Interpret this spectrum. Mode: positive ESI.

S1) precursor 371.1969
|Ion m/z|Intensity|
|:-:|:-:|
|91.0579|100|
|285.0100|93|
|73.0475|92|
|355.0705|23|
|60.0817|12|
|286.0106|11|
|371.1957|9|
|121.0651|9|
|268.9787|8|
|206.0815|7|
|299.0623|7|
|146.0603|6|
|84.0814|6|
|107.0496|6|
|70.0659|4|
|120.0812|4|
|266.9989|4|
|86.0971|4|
Likely siloxane background ion. RT 549 s.

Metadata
Organism or sample type: Mus musculus
Instrument: Q-Exactive
Preparation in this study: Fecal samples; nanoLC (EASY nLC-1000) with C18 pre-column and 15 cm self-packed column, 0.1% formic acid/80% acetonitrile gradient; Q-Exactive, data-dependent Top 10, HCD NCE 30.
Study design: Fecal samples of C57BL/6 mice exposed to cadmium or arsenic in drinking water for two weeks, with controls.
Time: 2 weeks exposure
Strain: C57BL/6
Material: feces
Method: nanoLC Q-Exactive positive DDA
Medium: drinking water
Data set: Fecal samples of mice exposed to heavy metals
